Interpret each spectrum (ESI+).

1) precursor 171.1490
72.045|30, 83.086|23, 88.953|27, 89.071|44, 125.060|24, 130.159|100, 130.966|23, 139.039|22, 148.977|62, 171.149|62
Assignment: Best ion formula, uncertain: C9H19N2O+. This scan alone may not settle the call. Some main peaks are unassigned, so the spectrum may be mixed. RT = 1.3 min

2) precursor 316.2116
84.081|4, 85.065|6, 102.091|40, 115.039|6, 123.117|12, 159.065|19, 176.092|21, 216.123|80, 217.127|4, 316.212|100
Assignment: Fragments: 216.123 C10H18NO4+, 176.092 C7H14NO4+, 159.065 C7H11O4+, 123.117 C9H15+, 115.039 C5H7O3+, 102.091 C5H12NO+. [M+H]+ of C16H29NO5; best candidate, uncertain: COC(=O)CCC(=O)OCCN1C(C)(C)CC(O)CC1(C)C. Estimated probability 0.65. RT = 1.5 min.
Chance of each structure for C16H29NO5 [M+H]+: COC(=O)CCC(=O)OCCN1C(C)(C)CC(O)CC1(C)C, p=65% | C=C(CC(=O)OC)OOCCN1C(C)(C)CC(O)CC1(C)C, p=6% | COC(=O)CCC(=O)OCCN1C(C)(C)CCC(O)C1(C)C, p=3% | not listed, p=26%

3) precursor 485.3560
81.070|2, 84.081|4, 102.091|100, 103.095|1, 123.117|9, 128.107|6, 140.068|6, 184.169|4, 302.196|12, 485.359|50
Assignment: Main product ions: 302.196 C15H28NO5+, 123.117 C9H15+, 102.091 C5H12NO+. Likely CC1(C)CC(OC(=O)CCC(=O)OC2CC(C)(C)N(CCO)C(C)(C)C2)CC(C)(C)N1CCO (C26H48N2O6, [M+H]+). Estimated probability 0.72. RT = 1.5 min.
Chance of each structure for C26H48N2O6 [M+H]+: CC1(C)CC(OC(=O)CCC(=O)OC2CC(C)(C)N(CCO)C(C)(C)C2)CC(C)(C)N1CCO, p=72% | CCON1C(C)(C)CC(OC(=O)CCC(=O)OC2CC(C)(C)N(OCC)C(C)(C)C2)CC1(C)C, p=4% | not listed, p=24%

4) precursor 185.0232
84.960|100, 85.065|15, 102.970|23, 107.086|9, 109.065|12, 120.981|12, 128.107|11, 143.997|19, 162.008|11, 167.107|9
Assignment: Probably not a sample metabolite as such: calcium adduct ion, CaC6H8N3Na+. Estimated probability 0.73. RT = 1.2 min

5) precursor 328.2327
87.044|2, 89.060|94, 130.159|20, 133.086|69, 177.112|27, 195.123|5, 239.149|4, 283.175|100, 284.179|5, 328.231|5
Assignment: Mass differences fit C2H7N to 283.175. Best ion formula, uncertain: C14H34NO7+. Likely class: Organooxygen compounds. Estimated probability 0.90. RT = 1.5 min

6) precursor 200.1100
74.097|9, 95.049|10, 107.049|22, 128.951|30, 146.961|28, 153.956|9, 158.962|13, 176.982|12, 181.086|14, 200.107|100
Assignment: Small ions: 74.097 C4H12N+. RT = 1.1 min

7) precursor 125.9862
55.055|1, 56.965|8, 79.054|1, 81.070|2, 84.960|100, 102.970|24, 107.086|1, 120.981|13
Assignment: Probably not a sample metabolite as such: calcium adduct ion, CaC3H4NO2+. Estimated probability 0.65. RT = 1.2 min

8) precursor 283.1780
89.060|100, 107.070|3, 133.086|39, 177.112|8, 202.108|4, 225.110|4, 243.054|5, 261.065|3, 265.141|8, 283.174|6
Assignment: Small ions: 89.060 C4H9O2+. Possible markers: 89.060 (polyethylene glycol unit). Candidate ion formulas, none certain: C13H23N4O3+ (67% of fragment height). RT = 1.5 min

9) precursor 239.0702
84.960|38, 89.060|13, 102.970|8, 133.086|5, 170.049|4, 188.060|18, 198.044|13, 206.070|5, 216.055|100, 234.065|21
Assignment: Probably not a sample metabolite as such: calcium adduct ion, CaC9H15N2O3+. Estimated probability 0.63. RT = 1.1 min

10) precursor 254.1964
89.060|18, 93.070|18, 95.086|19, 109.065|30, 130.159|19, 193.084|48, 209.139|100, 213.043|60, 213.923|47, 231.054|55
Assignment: Mass differences fit C2H7N to 209.139. C11H28NO5+; most likely C11H24O5 as [M+NH4]+. No structure assigned. This scan alone may not settle the call. Estimated probability 0.72. RT = 1.4 min

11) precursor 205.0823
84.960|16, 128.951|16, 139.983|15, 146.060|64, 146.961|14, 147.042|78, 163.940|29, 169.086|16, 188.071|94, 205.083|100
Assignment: Main product ions: 169.086 C9H13O3+, 147.042 C7H8NaO2+. Best ion formula, uncertain: C10H14NaO3+. Some main peaks are unassigned, so the spectrum may be mixed. RT = 1.3 min

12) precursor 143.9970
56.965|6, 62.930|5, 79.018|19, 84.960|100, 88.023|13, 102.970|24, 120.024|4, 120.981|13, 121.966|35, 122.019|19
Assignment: Likely inorganic or metal-containing ion. Estimated probability 0.80. RT = 1.4 min

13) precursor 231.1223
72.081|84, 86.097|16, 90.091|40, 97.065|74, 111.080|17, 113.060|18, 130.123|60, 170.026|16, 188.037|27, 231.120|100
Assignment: Small ions: 90.091 C4H12NO+, 86.097 C5H12N+, 72.081 C4H10N+. Possible markers: 86.097 (leucine or isoleucine immonium). RT = 1.0 min

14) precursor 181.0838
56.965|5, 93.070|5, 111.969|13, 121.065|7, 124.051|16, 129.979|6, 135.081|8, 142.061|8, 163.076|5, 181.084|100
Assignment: Best ion formula, uncertain: C8H14NaO3+. The call may need more than this one scan. RT = 1.0 min

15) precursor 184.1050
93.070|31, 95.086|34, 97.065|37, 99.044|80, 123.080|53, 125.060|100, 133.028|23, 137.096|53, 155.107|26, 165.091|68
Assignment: C10H15O3+; most likely C10H14O3 as [M+H]+. No structure assigned. What was isolated is the M+1 isotope of that ion. Estimated probability 0.79. RT = 1.5 min

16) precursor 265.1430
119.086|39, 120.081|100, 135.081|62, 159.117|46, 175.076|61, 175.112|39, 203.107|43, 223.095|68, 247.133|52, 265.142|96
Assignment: Mass differences fit H2O to 247.133, C6H10O4 to 119.086. Small ions: 159.117 C12H15+, 120.081 C8H10N+, 119.086 C9H11+. Possible markers: 120.081 (phenylalanine immonium). RT = 1.5 min

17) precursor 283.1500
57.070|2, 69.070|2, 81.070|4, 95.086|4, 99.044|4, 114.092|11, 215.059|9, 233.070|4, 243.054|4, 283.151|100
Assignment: Best ion formula, uncertain: C13H24NaO5+. This scan alone may not settle the call. Estimated probability 0.69. RT = 1.1 min

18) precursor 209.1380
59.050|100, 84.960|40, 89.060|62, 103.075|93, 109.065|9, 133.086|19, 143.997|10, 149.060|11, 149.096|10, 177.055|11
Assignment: Peaks explained: 133.086 C6H13O3+, 103.075 C5H11O2+, 89.060 C4H9O2+, 59.050 C3H7O+. [M+H]+ of C9H20O5; a weak lead is COCCOCCOCCOCCO or something close to it. Estimated probability 0.52. RT = 1.3 min.
Chance of each structure for C9H20O5 [M+H]+: COCCOCCOCCOCCO, p=42% | not listed, p=58%

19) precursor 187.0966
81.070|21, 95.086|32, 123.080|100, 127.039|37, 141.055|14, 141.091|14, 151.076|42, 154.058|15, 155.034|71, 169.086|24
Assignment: Mass differences fit H2O to 169.086, 2 H2O to 151.076, C2H6O to 141.055, CH2O2 + H2O to 123.080. Fragments: 169.086 C9H13O3+, 151.076 C9H11O2+, 127.039 C6H7O3+, 123.080 C8H11O+, 95.086 C7H11+, 81.070 C6H9+. C9H15O4+; most likely C9H14O4 as [M+H]+. No structure assigned. Estimated probability 0.88. RT = 1.6 min

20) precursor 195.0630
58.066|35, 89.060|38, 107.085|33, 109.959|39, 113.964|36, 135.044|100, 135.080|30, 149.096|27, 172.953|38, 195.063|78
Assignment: Best ion formula, uncertain: C8H12NaO4+. This scan alone may not settle the call. RT = 1.2 min

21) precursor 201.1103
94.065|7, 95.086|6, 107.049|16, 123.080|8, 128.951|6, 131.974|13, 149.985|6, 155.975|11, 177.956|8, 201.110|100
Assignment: Best ion formula, uncertain: C13H14NO+. What was isolated is the M+1 isotope of that ion. RT = 1.1 min

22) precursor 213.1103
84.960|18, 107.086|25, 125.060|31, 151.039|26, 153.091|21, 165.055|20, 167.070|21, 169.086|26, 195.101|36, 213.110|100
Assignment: Best ion formula, uncertain: C9H18NaO4+. The call may need more than this one scan. RT = 1.1 min

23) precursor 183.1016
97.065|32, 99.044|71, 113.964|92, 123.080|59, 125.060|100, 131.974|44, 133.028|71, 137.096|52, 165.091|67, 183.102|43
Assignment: Mass differences fit H2O to 165.091, CH2O2 to 137.096, C2H4O2 to 123.080. Peaks explained: 165.091 C10H13O2+, 137.096 C9H13O+, 125.060 C7H9O2+, 123.080 C8H11O+, 99.044 C5H7O2+, 97.065 C6H9O+. C10H15O3+; most likely C10H14O3 as [M+H]+. No structure assigned. Estimated probability 0.83. RT = 1.4 min

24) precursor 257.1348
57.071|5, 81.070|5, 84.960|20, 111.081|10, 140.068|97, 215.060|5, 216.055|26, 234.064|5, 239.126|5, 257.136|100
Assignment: Small ions: 81.070 C6H9+, 57.071 C4H9+. RT = 1.2 min

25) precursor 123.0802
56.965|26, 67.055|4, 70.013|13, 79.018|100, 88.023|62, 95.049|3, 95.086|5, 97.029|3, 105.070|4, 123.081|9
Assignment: Peaks explained: 105.070 C8H9+, 95.086 C7H11+, 79.018 C5H3O+, 67.055 C5H7+. C8H11O+; most likely C8H10O as [M+H]+. No structure assigned. Some main peaks are unassigned, so the spectrum may be mixed. RT = 1.1 min

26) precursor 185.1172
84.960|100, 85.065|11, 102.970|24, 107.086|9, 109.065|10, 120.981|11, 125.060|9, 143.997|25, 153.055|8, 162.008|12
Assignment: Fragment formulas: 125.060 C7H9O2+, 109.065 C7H9O+, 107.086 C8H11+, 85.065 C5H9O+. C10H17O3+; most likely C10H16O3 as [M+H]+. No structure assigned. Some main peaks are unassigned, so the spectrum may be mixed. RT = 1.2 min

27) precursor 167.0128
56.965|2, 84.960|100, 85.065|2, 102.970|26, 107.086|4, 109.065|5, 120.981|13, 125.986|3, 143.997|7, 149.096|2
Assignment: Likely inorganic or metal-containing ion. Estimated probability 0.80. RT = 1.2 min

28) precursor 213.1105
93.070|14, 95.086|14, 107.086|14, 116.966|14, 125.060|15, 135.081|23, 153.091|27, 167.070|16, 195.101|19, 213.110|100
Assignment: Mass differences fit H2O to 195.101. Best ion formula, uncertain: C9H18NaO4+. The call may need more than this one scan. Estimated probability 0.66. RT = 1.5 min

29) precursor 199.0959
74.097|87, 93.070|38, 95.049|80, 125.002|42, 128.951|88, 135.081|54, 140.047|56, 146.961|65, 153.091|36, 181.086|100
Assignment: Mass differences fit H2O to 181.086, CH2O2 to 153.091, CH2O2 + H2O to 135.081. The ion is C10H15O4+. This scan alone may not settle the call. Estimated probability 0.97. RT = 1.2 min

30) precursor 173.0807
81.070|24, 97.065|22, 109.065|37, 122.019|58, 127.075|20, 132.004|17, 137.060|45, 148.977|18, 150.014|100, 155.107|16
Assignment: Mass differences fit 2 H2O to 137.060, CH2O2 to 127.075, CH2O2 + H2O to 109.065. Assigned ions: 137.060 C8H9O2+, 109.065 C7H9O+, 97.065 C6H9O+, 81.070 C6H9+. The ion is C8H13O4+. Some main peaks are unassigned, so the spectrum may be mixed. RT = 1.1 min

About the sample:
Sample origin: Homo sapiens
Instrument: Q Exactive
Study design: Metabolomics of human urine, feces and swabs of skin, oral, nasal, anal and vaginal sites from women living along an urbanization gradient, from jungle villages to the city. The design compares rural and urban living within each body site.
Sample metadata: clinical group: healthy; material: arm skin; method: C18 positive ESI, Q Exactive; extract: ethanol-water (9:1)
Title: Amerindians UrbanizationGradient
